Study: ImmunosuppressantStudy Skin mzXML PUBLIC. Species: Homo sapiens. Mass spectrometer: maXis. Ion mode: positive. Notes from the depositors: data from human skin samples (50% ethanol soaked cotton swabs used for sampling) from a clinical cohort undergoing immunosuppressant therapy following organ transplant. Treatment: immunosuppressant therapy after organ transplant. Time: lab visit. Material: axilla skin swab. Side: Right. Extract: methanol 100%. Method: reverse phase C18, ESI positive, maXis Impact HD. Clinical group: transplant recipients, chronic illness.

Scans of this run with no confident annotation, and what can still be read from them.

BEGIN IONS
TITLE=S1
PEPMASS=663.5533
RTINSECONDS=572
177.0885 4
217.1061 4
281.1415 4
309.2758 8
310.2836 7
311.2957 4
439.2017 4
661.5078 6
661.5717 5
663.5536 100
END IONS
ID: Tentative composition C41H75O6+. This scan alone may not settle the call.

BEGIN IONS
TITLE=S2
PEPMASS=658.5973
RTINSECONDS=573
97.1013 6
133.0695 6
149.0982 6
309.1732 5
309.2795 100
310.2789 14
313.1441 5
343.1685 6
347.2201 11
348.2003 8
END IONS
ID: Formula candidates: C39H80NO6+ (score 0.58, explains 60%). If right, neutral C39H76O6, [M+NH4]+. Under C39H80NO6+: main product ions: 309.2795 C20H37O2+, 97.1013 C7H13+.

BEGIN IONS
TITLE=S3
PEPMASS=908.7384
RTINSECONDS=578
83.0861 5 C6H11+
255.2304 61 C16H31O2+
256.2327 10
275.1956 6
283.2623 100 C18H35O2+
284.2676 30
311.2928 43 C20H39O2+
312.2983 10
389.2453 5 C27H33O2+
908.7327 19 precursor
END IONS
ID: C50H102NO12+; most likely C50H98O12 as [M+NH4]+. No structure assigned.
Possible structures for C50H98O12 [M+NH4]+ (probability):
CCCCCCCCCCCCCCCC(=O)OCCOCCOCCOCCOCCOCCOCCOCCOCCOC(=O)CCCCCCCCCCCCCCC, p=0.48
other, p=0.52

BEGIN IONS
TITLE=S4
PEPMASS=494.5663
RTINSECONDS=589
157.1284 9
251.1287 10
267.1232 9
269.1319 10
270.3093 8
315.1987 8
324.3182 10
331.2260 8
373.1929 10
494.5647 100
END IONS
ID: Tentative composition C34H72N+.
